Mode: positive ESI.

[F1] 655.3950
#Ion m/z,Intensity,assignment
161.1037,0.061,
269.1512,0.056,C16H22NaO2+
321.1828,1.000,
322.1888,0.065,
323.1688,0.079,
335.1682,0.059,
337.1060,0.353,
337.2384,0.104,C20H33O4+
338.1134,0.078,
339.1927,0.859,C20H28NaO3+
339.2468,0.127,
340.2004,0.174,C20H29NaO3+•
341.2088,0.130,C20H30NaO3+
342.2048,0.056,
Assignment: Ion formula probably C40H56NaO6+. Confidence 0.60. Observed at 3.4 min.

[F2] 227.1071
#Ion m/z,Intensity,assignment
91.0546,0.244,C7H7+ loss of C8H8O2
121.0646,0.351,C8H9O+ loss of C7H6O
128.0617,0.199,C10H8+•
149.0573,0.201,
152.0626,0.465,C12H8+•
165.0707,1.000,C13H9+ loss of C2H6O2
166.0764,0.765,
167.0853,0.322,C13H11+ loss of C2H4O2
176.0631,0.199,C14H8+•
177.0701,0.340,C14H9+ loss of CH6O2
178.0759,0.300,
194.0721,0.508,C14H10O+•
211.0754,0.207,C14H11O2+ loss of CH4
212.0832,0.385,C14H12O2+•
Assignment: Tentatively Pinosylvin methyl ether, COc1cc(O)cc(C=Cc2ccccc2)c1 (C15H14O2, [M+H]+). Class: Stilbenes. Confidence 0.62. Observed at 3.1 min.
Structure candidates for C15H14O2 [M+H]+, most likely first: 0.62 Pinosylvin methyl ether, COc1cc(O)cc(C=Cc2ccccc2)c1; 0.06 5-methoxy-2-[(E)-2-phenylethenyl]phenol, COc1ccc(C=Cc2ccccc2)c(O)c1; 0.32 not listed

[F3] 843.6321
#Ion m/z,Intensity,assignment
243.2082,0.108,
311.2612,0.088,
355.2617,0.218,C24H35O2+
357.2789,0.421,C24H37O2+
358.2821,0.138,
373.2730,0.145,C24H37O3+
397.3109,0.098,C27H41O2+
413.3016,0.103,
415.3210,1.000,C27H43O3+
416.3234,0.250,
417.3323,0.075,
437.1953,0.138,C26H29O6+
449.2614,0.101,
452.2781,0.085,
Assignment: Ion formula probably C51H87O9+. Confidence 0.52. Observed at 3.1 min.

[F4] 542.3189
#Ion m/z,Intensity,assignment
86.0953,0.047,
104.1059,0.158,
107.0833,0.027,
125.0001,0.042,
146.9818,0.103,C2H5NaO4P+
176.9950,0.023,
184.0735,1.000,
185.0761,0.059,
187.1136,0.031,
337.2724,0.040,
338.2661,0.039,
483.2479,0.288,C23H41NaO7P+ loss of C3H9N
484.2491,0.058,
542.3236,0.056,C26H50NNaO7P+ precursor
Assignment: Ion formula probably C26H50NNaO7P+. Class: Glycerophospholipids. Confidence 0.87. Observed at 3.4 min.

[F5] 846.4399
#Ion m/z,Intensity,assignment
119.0856,1.000,C9H11+
120.0888,0.081,
129.0540,0.047,C6H9O3+
135.0810,0.407,C9H11O+
136.0842,0.052,
147.0652,0.082,C6H11O4+
281.1383,0.215,C15H21O5+
282.1426,0.038,
295.1168,0.038,
415.2108,0.668,C24H31O6+
416.2143,0.157,
417.2179,0.028,
437.1933,0.177,
438.1950,0.027,
Assignment: Ion formula probably C48H64NO12+. Another ion of the same compound would help confirm this. Confidence 0.68. Observed at 3.1 min.

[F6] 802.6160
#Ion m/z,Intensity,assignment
195.1390,0.023,
215.1806,0.029,
243.2107,0.029,
339.2693,0.062,C24H35O+
355.2622,0.044,C24H35O2+
357.2785,1.000,C24H37O2+
358.2815,0.240,
359.2852,0.024,
375.2885,0.074,C24H39O3+
410.3256,0.084,C24H44NO4+
415.2817,0.137,C26H39O4+
433.2891,0.042,C33H37+
608.4188,0.034,
608.9192,0.034,
Assignment: [2M+NH4]+ of C24H40O4; probably ChenoDeoxyCholic acid, CC(CCC(=O)O)C1CCC2C3C(O)CC4CC(O)CCC4(C)C3CCC12C or a near isomer. Class: Steroids and steroid derivatives. Another ion of the same compound would help confirm this. Confidence 0.76. Observed at 3.2 min.

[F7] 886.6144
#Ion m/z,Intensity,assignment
104.1074,0.189,C5H14NO+
135.1172,0.020,
184.0735,0.376,C5H15NO4P+
258.1105,0.022,
357.2789,0.031,
358.2824,0.028,
415.2762,0.020,
476.3112,0.055,
477.3114,0.026,
493.2501,0.020,
493.2855,0.024,
494.3229,1.000,C24H49NO7P+
495.3239,0.279,
496.3303,0.059,
Assignment: Ion formula probably C48H89NO11P+. A better scan would help confirm this. Confidence 0.75. Observed at 3.2 min.

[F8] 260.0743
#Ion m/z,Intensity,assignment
158.0602,0.093,C10H8NO+ loss of C4H6OS
159.0685,0.120,C10H9NO+•
174.0382,0.093,C10H8NS+ loss of C4H6O2
175.0448,0.128,C10H9NS+•
200.0712,0.121,C12H10NO2+ loss of C2H4S
202.0323,0.089,C11H8NOS+ loss of C3H6O
203.0392,0.441,C11H9NOS+•
204.0457,0.086,
212.0684,0.127,
216.0475,0.464,C12H10NOS+ loss of C2H4O
230.0279,0.232,C12H8NO2S+ loss of C2H6
245.0502,1.000,C13H11NO2S+•
246.0527,0.193,
260.0747,0.079,C14H14NO2S+ precursor
Assignment: C14H14NO2S+; most likely C14H13NO2S as [M+H]+. No structure assigned. Confidence 0.86. Observed at 3.3 min.

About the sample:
Source: Mus musculus
Instrument: impact
Genotype: ApoE knockout
Material: feces
Dataset: ApoE-Knockout Mice Hypoxia Antibiotics
